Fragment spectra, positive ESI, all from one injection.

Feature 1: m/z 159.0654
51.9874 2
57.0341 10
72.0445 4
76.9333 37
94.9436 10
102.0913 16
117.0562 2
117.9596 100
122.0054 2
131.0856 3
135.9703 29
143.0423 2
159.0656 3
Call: Reads as inorganic or metal-containing ion. Observed at 306 s.

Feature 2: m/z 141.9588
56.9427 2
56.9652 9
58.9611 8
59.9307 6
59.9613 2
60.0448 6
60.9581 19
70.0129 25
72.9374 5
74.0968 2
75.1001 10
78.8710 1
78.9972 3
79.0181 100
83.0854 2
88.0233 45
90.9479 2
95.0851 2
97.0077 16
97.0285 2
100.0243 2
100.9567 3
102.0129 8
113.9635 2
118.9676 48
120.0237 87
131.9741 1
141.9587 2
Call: Reads as inorganic or metal-containing ion. A better scan would help confirm this. Observed at 301 s.

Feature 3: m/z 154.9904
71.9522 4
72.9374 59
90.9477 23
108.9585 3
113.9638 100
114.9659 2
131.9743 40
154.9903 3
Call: Reads as inorganic or metal-containing ion. Observed at 289 s.

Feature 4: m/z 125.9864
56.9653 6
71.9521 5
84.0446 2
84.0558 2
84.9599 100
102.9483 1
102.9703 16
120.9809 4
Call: Reads as calcium adduct ion (CaC3H4NO2+). Observed at 288 s.

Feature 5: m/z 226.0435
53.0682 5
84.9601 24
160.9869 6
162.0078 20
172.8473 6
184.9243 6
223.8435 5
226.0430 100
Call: Reads as inorganic or metal-containing ion. Observed at 282 s.

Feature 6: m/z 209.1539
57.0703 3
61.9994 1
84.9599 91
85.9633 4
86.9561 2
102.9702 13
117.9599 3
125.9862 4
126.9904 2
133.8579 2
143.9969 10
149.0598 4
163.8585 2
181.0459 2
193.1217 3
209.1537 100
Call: Reads as inorganic or metal-containing ion. A better scan would help confirm this. Observed at 305 s.

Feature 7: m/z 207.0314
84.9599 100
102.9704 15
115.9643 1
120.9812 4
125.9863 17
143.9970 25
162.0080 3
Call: Reads as inorganic or metal-containing ion. Observed at 282 s.

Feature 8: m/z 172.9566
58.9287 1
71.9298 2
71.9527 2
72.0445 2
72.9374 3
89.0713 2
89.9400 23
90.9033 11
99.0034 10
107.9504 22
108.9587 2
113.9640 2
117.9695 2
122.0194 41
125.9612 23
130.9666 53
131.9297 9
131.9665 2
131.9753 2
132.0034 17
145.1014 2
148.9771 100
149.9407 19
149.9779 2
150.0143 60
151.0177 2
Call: Reads as inorganic or metal-containing ion. Observed at 297 s.

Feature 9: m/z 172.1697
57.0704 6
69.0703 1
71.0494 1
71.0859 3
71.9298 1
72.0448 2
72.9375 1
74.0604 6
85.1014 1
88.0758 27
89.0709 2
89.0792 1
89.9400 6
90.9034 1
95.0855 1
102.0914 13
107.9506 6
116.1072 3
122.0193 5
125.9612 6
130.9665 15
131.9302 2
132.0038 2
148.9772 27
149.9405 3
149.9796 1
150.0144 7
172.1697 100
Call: Likely formula C10H21NO ([M+H]+, ion C10H22NO+). Observed at 305 s.

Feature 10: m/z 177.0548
107.0867 3
119.0500 3
121.0279 4 C7H5O2+ (piece *c1ccccc1C(=O)O)
135.0445 5 C8H7O2+ (C2H2O lost)
149.0235 100 C8H5O3+ (C2H4 lost)
Call: Likely Monoethyl phthalate, CCOC(=O)c1ccccc1C(=O)O (C10H10O4, [M+H-H2O]+). Observed at 299 s.
Possible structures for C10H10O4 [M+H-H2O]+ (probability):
- Monoethyl phthalate, CCOC(=O)c1ccccc1C(=O)O: 0.74
- none of these: 0.26

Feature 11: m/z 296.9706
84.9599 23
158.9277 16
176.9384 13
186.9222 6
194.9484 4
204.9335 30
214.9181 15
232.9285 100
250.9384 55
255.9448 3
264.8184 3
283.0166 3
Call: Reads as inorganic or metal-containing ion. Observed at 283 s.

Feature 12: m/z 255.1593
57.0704 9 C4H9+ (C10H14O4 lost)
66.9181 4
95.0854 5 C7H11+ (C7H12O4 lost)
109.1014 17 C8H13+ (C6H10O4 lost)
137.0964 6 C9H13O+ (C5H10O3 lost)
139.0753 18 C8H11O2+ (C6H12O2 lost)
149.1326 18 C11H17+ (C3H6O4 lost)
151.1480 5 C11H19+ (C3H4O4 lost)
152.1377 3
167.1433 6 C11H19O+ (C3H4O3 lost)
175.1475 5 C13H19+ (CH4O4 lost)
192.8477 4
195.1382 100 C12H19O2+ (C2H4O2 lost)
196.1415 4
229.9069 4
232.9285 8
246.8800 3
250.9389 4
255.1584 5 precursor
Call: Likely formula C14H22O4 ([M+H]+, ion C14H23O4+). Observed at 286 s.

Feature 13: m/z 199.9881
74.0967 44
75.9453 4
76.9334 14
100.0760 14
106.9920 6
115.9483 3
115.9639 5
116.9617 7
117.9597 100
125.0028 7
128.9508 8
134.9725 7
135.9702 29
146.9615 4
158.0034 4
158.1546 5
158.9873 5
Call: Reads as inorganic or metal-containing ion. Observed at 299 s.

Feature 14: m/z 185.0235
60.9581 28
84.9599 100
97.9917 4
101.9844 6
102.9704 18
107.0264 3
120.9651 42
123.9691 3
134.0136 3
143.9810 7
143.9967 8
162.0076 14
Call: Reads as inorganic or metal-containing ion. Observed at 308 s.

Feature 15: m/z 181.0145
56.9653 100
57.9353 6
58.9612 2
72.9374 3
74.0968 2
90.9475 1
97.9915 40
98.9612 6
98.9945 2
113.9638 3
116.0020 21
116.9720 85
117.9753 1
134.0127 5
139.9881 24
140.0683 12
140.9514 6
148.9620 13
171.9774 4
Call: Reads as inorganic or metal-containing ion. Observed at 303 s.

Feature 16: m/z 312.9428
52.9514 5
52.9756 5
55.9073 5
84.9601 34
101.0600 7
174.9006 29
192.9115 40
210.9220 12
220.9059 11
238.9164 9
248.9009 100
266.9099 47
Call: Reads as inorganic or metal-containing ion. Observed at 289 s.

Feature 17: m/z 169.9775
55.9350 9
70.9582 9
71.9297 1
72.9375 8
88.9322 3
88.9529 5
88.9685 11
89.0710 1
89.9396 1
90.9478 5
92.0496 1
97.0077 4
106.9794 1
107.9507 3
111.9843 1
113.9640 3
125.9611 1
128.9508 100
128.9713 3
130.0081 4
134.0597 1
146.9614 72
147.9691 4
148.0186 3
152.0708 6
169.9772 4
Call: Reads as inorganic or metal-containing ion. Observed at 286 s.

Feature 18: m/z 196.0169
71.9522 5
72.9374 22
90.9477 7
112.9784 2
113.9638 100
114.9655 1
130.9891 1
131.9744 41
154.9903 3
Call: Reads as inorganic or metal-containing ion. Observed at 308 s.

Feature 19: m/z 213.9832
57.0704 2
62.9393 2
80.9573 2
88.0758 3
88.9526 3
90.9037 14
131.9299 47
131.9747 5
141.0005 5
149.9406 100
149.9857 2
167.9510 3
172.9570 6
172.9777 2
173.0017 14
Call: Reads as inorganic or metal-containing ion. Observed at 295 s.

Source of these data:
Instrument: Q Exactive
Run details: run type: standard; method: C18 reversed-phase UHPLC, Q Exactive, LC-MS/MS; material: Sigma chemical standard mixture
Title: ONR - Primary - Standards
Tags: metabolomics, ONR, SEED, Standards
